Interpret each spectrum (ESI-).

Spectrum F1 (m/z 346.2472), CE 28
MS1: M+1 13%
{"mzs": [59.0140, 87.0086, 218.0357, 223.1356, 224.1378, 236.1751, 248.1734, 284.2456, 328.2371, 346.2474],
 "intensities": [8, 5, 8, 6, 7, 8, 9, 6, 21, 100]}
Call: Neutral losses: H2O to 328.2371. Fragments with one fitting formula: 87.0086 C3H3O3-, 59.0140 C2H3O2-. Formula: undetermined. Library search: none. Eluted at 4.2 min.

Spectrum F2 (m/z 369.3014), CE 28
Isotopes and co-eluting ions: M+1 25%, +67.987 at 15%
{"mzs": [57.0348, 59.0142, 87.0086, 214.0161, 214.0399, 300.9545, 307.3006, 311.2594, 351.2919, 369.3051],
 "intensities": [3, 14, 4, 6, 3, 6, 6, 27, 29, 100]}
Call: Neutral losses: H2O to 351.2919. Ranked ion formulas (unconfirmed): C22H41O4- 0.94. If C22H41O4-: assigned ions: 351.2919 C22H39O3-, 311.2594 C19H35O3-, 307.3006 C21H39O-, 87.0086 C3H3O3-, 59.0142 C2H3O2-, 57.0348 C3H5O-. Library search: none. Eluted at 4.3 min.

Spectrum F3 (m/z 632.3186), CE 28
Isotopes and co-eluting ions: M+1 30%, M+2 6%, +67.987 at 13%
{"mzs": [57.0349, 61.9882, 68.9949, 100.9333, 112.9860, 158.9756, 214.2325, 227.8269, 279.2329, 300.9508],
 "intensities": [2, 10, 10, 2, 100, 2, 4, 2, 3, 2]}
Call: Tentative composition C28H52NNaO11P-. This ion alone may not settle the call. Confidence 0.82. Eluted at 4.5 min.
Fragment ions: m/z 68.9949 CH2NaO2-; m/z 112.9860 C2H2NaO4-

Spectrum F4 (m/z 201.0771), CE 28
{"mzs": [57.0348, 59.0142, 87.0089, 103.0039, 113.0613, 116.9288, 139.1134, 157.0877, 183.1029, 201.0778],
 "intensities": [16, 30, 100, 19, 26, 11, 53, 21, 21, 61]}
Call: Tentative composition C9H13O5-. A better scan would help confirm this. Confidence 0.83. The spectrum may be mixed. Eluted at 4.2 min.
Fragment ions: m/z 57.0348 C3H5O-; m/z 59.0142 C2H3O2-; m/z 87.0089 C3H3O3-; m/z 103.0039 C3H3O4-; m/z 113.0613 C6H9O2-; m/z 157.0877 C8H13O3-; m/z 201.0778 C9H13O5- (precursor)

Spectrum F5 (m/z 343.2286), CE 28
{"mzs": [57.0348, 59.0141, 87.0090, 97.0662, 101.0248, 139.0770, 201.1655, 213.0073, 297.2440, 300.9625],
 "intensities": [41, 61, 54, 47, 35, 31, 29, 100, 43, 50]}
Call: Fragments with one fitting formula: 139.0770 C8H11O2-, 101.0248 C4H5O3-, 97.0662 C6H9O-, 87.0090 C3H3O3-, 59.0141 C2H3O2-, 57.0348 C3H5O-. Formula: undetermined. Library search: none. The spectrum may be mixed. Eluted at 4.6 min.

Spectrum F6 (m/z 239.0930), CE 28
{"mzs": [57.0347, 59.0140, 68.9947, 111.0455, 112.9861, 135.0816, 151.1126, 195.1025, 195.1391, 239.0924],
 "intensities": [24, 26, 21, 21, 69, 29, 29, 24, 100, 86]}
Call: Likely formula C12H16O5 ([M-H]-, ion C12H15O5-). Confidence 0.82. The spectrum may be mixed. Eluted at 4.5 min.
Chance of each structure for C12H16O5 [M-H]-: CMPF, CCCc1oc(CCC(=O)O)c(C(=O)O)c1C 0.35; 3,4-dimethyl-5-carboxyethyl-2-furanpropanoic acid, Cc1c(CCC(=O)O)oc(CCC(=O)O)c1C 0.04; not listed 0.61
Fragment ions: m/z 57.0347 C3H5O-; m/z 59.0140 C2H3O2-; m/z 111.0455 C6H7O2-; m/z 135.0816 C9H11O-; m/z 151.1126 C10H15O-; m/z 195.1025 C11H15O3-; m/z 239.0924 C12H15O5- (precursor)

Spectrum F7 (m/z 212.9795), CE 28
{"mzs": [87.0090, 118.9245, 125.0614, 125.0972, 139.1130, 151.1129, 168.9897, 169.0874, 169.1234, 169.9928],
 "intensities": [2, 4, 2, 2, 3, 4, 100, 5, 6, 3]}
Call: Likely PFBA, O=C(O)C(F)(F)C(F)(F)C(F)(F)F or a close isomer (C4HF7O2, [M-H]-). Class: Alkyl halides. Confidence 0.85. The spectrum may be mixed. Eluted at 4.4 min.
Chance of each structure for C4HF7O2 [M-H]-: PFBA, O=C(O)C(F)(F)C(F)(F)C(F)(F)F 0.49; not listed 0.51
Fragment ions: m/z 168.9897 C3F7-

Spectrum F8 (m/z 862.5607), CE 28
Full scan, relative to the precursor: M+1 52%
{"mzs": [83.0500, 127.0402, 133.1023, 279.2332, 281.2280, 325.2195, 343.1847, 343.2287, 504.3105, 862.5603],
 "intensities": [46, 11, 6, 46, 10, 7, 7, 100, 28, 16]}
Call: Tentative composition C48H81NO10P-. Confidence 0.64. Eluted at 4.3 min.
Fragment ions: m/z 83.0500 C5H7O-; m/z 127.0402 C6H7O3-; m/z 133.1023 C10H13-; m/z 279.2332 C18H31O2-; m/z 281.2280 C21H29-; m/z 343.2287 C22H31O3-; m/z 504.3105 C25H47NO7P-; m/z 862.5603 C48H81NO10P- (precursor)

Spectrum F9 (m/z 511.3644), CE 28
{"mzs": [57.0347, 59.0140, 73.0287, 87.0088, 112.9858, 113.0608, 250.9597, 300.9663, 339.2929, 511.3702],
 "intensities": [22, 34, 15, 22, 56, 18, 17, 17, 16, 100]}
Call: Fragments with one fitting formula: 113.0608 C6H9O2-, 87.0088 C3H3O3-, 59.0140 C2H3O2-, 57.0347 C3H5O-. Formula: undetermined. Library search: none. The spectrum may be mixed. Eluted at 4.5 min.

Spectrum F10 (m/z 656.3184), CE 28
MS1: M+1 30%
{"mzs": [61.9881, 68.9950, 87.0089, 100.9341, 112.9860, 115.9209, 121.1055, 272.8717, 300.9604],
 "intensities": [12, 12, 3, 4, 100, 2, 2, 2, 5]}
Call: Tentative composition C30H52NNaO11P-. This ion alone may not settle the call. Confidence 0.62. Eluted at 4.4 min.
Fragment ions: m/z 68.9950 CH2NaO2-; m/z 112.9860 C2H2NaO4-

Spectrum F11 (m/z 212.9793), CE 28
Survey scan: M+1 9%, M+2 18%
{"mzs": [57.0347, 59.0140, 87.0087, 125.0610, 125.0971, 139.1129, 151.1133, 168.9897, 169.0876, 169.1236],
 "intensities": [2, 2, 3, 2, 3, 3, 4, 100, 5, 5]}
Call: Likely PFBA, O=C(O)C(F)(F)C(F)(F)C(F)(F)F or a close isomer (C4HF7O2, [M-H]-). Class: Alkyl halides. Confidence 0.85. Eluted at 4.5 min.
Chance of each structure for C4HF7O2 [M-H]-: PFBA, O=C(O)C(F)(F)C(F)(F)C(F)(F)F 0.49; not listed 0.51
Fragment ions: m/z 168.9897 C3F7-

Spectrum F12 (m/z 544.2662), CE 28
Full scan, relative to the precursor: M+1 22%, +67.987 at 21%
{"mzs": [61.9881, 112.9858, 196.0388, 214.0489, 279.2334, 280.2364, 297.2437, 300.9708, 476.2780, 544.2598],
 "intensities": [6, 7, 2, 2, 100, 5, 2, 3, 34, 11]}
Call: A weak lead: LPE 18:2, C23H44NO7P, [M-H+HCOONa]-. This ion alone may not settle the call. Confidence 0.69. Eluted at 4.4 min.
Fragment ions: m/z 112.9858 C2H2NaO4-; m/z 279.2334 C18H31O2-

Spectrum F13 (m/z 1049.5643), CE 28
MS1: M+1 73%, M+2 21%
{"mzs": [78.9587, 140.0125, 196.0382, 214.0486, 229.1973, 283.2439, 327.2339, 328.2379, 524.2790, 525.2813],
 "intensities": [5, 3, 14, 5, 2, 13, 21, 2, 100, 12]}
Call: Tentative composition C54H87N2O14P2-. Some main peaks are unassigned, so the spectrum may be mixed. Eluted at 4.3 min.

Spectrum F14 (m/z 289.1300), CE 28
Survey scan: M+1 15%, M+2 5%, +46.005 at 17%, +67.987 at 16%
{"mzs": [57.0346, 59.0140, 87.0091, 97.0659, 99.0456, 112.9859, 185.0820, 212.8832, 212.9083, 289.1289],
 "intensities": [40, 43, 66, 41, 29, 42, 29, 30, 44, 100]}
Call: Tentative composition C13H21O7-. Confidence 0.73. Eluted at 4.5 min.
Fragment ions: m/z 57.0346 C3H5O-; m/z 59.0140 C2H3O2-; m/z 87.0091 C3H3O3-; m/z 97.0659 C6H9O-; m/z 99.0456 C5H7O2-; m/z 185.0820 C9H13O4-; m/z 289.1289 C13H21O7- (precursor)

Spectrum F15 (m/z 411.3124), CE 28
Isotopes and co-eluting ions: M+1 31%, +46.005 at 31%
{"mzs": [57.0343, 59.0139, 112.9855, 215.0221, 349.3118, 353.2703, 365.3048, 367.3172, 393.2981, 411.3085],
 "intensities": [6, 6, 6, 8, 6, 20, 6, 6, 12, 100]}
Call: Fragments with one fitting formula: 59.0139 C2H3O2-, 57.0343 C3H5O-. Formula: undetermined. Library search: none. Eluted at 4.6 min.

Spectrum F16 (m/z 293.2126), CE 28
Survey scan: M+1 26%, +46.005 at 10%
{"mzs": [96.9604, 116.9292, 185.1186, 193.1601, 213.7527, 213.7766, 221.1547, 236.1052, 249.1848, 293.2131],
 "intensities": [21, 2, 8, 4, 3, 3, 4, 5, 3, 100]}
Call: The ion is C18H29O3-. A better scan would help confirm this. Eluted at 4.3 min.

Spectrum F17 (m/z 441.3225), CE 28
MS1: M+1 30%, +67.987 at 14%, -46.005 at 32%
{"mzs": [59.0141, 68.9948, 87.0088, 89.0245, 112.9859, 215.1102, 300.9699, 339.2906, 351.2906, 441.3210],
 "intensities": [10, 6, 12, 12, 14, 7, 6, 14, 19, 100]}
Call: Tentative composition C25H45O6-. Confidence 0.50. Eluted at 4.5 min.
Fragment ions: m/z 59.0141 C2H3O2-; m/z 87.0088 C3H3O3-; m/z 89.0245 C3H5O3-; m/z 339.2906 C21H39O3-; m/z 351.2906 C22H39O3-; m/z 441.3210 C25H45O6- (precursor)

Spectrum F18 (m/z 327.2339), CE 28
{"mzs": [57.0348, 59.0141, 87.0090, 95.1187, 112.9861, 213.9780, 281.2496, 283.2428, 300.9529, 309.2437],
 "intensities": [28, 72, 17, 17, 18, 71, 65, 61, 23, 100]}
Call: Tentative composition C22H31O2-. The spectrum may be mixed. Eluted at 4.6 min.

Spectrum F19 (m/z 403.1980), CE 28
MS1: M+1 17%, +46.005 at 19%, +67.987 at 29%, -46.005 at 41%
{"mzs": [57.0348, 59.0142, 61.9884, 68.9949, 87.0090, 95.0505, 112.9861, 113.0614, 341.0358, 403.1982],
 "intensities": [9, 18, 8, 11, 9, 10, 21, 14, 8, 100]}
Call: Tentative composition C19H31O9-. This spectrum alone may not be enough to confirm it. Eluted at 4.6 min.

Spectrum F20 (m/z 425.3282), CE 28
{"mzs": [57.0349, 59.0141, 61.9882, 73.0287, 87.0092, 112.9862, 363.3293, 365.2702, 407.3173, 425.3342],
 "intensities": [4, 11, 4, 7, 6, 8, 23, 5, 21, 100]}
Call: Neutral losses: H2O to 407.3173. Fragments with one fitting formula: 87.0092 C3H3O3-, 59.0141 C2H3O2-, 57.0349 C3H5O-. Formula: undetermined. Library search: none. The spectrum may be mixed. Eluted at 4.5 min.

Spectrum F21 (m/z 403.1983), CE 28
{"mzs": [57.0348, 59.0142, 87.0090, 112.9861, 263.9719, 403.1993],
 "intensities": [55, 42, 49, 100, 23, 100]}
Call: Fragments with one fitting formula: 87.0090 C3H3O3-, 59.0142 C2H3O2-, 57.0348 C3H5O-. Formula: undetermined. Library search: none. The spectrum may be mixed. Eluted at 4.4 min.

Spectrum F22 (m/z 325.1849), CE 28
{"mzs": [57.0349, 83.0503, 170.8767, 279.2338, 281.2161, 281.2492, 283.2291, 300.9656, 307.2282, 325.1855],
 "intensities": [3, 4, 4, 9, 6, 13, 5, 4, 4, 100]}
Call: Fragments with one fitting formula: 83.0503 C5H7O-, 57.0349 C3H5O-. Formula: undetermined. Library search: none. The spectrum may be mixed. Eluted at 4.5 min.

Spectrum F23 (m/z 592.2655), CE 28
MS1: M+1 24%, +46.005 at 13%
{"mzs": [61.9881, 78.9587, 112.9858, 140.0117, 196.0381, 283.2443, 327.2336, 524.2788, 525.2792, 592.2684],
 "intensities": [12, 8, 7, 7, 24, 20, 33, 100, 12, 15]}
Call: Ranked ion formulas (unconfirmed): C23H48NO12P2- 0.63. If C23H48NO12P2-: fragments: 327.2336 C22H31O2-, 283.2443 C21H31-, 196.0381 C5H11NO5P-, 140.0117 C2H7NO4P-, 78.9587 O3P-. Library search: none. Eluted at 4.3 min.

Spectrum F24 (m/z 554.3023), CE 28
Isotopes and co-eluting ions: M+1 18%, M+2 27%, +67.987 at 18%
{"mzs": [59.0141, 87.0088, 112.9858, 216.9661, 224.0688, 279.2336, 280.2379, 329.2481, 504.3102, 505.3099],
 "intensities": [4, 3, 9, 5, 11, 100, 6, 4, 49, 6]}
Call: A weak lead: LPC 18:2, C26H50NO7P, [M+Cl]-. Confidence 0.69. Eluted at 4.5 min.
Fragment ions: m/z 224.0688 C7H15NO5P-; m/z 279.2336 C18H31O2-

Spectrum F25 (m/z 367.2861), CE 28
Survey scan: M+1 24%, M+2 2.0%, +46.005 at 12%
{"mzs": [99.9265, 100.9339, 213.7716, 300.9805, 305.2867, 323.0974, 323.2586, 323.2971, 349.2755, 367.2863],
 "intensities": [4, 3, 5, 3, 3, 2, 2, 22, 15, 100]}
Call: The ion is C22H39O4-. A better scan would help confirm this. Confidence 0.92. Eluted at 4.6 min.
Fragment ions: m/z 323.2586 C20H35O3-; m/z 323.2971 C21H39O2-; m/z 349.2755 C22H37O3-; m/z 367.2863 C22H39O4- (precursor)

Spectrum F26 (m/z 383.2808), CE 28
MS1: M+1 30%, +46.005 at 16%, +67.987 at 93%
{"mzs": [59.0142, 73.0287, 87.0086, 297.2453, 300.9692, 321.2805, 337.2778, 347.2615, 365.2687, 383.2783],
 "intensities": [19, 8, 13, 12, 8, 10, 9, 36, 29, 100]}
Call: Fragments with one fitting formula: 87.0086 C3H3O3-, 59.0142 C2H3O2-. Formula: undetermined. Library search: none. Eluted at 4.3 min.

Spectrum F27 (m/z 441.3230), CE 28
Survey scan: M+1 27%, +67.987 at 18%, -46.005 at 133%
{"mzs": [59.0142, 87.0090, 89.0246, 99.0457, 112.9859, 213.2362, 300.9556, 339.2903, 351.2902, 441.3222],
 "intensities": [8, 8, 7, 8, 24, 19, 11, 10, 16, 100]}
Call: Tentative composition C25H45O6-. Confidence 0.50. Eluted at 4.4 min.
Fragment ions: m/z 59.0142 C2H3O2-; m/z 87.0090 C3H3O3-; m/z 89.0246 C3H5O3-; m/z 99.0457 C5H7O2-; m/z 339.2903 C21H39O3-; m/z 351.2902 C22H39O3-; m/z 441.3222 C25H45O6- (precursor)

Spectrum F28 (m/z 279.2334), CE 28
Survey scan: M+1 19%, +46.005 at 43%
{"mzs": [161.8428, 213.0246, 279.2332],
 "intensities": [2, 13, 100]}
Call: Tentative composition C18H31O2-. A better scan would help confirm this. Eluted at 4.6 min.

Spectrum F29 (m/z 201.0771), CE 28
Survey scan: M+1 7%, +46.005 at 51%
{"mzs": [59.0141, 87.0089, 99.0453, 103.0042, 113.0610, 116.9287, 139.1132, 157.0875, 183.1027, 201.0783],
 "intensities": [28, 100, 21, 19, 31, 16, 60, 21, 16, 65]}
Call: Tentative composition C9H13O5-. A better scan would help confirm this. Confidence 0.83. Eluted at 4.4 min.
Fragment ions: m/z 59.0141 C2H3O2-; m/z 87.0089 C3H3O3-; m/z 99.0453 C5H7O2-; m/z 103.0042 C3H3O4-; m/z 113.0610 C6H9O2-; m/z 157.0875 C8H13O3-; m/z 201.0783 C9H13O5- (precursor)

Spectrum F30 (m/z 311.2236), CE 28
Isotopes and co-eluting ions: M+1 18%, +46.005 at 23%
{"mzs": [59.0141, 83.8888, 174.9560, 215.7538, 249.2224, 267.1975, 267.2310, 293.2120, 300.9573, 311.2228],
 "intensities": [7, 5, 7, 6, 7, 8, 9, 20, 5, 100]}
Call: A weak lead: FA 18:2;O2, C18H32O4, [M-H]-. Confidence 0.61. Eluted at 4.4 min.
Fragment ions: m/z 59.0141 C2H3O2-; m/z 249.2224 C17H29O-; m/z 267.1975 C16H27O3-; m/z 293.2120 C18H29O3-; m/z 311.2228 C18H31O4- (precursor)

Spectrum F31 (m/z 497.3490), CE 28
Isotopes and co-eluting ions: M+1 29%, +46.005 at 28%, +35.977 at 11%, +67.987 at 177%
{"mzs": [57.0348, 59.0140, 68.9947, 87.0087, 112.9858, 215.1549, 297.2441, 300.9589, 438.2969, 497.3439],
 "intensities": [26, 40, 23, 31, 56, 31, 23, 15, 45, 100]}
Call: Fragments with one fitting formula: 87.0087 C3H3O3-, 59.0140 C2H3O2-, 57.0348 C3H5O-. Formula: undetermined. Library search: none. Eluted at 4.4 min.

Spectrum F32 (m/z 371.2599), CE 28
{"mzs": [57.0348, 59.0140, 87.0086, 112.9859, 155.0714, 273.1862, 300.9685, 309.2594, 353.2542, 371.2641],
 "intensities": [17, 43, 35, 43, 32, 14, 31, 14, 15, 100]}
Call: Fragments with one fitting formula: 155.0714 C8H11O3-, 87.0086 C3H3O3-, 59.0140 C2H3O2-, 57.0348 C3H5O-. Formula: undetermined. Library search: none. The spectrum may be mixed. Eluted at 4.7 min.

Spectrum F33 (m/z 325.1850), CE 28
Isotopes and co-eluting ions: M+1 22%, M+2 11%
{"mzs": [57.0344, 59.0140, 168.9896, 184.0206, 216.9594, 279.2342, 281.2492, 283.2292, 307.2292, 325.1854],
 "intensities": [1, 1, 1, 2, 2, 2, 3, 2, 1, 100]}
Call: Tentative composition C18H29O3S-. A better scan would help confirm this. Eluted at 4.4 min.

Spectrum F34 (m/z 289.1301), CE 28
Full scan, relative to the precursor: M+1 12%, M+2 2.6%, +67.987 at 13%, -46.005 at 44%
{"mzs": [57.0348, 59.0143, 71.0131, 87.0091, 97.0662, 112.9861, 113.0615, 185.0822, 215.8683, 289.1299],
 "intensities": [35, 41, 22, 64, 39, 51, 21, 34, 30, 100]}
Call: Tentative composition C13H21O7-. Confidence 0.73. Eluted at 4.6 min.
Fragment ions: m/z 57.0348 C3H5O-; m/z 59.0143 C2H3O2-; m/z 71.0131 C3H3O2-; m/z 87.0091 C3H3O3-; m/z 97.0662 C6H9O-; m/z 113.0615 C6H9O2-; m/z 185.0822 C9H13O4-; m/z 289.1299 C13H21O7- (precursor)

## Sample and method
Sample origin: Mus musculus
Acquired on: Thermo Q Exactive HF hybrid Orbitrap
Sample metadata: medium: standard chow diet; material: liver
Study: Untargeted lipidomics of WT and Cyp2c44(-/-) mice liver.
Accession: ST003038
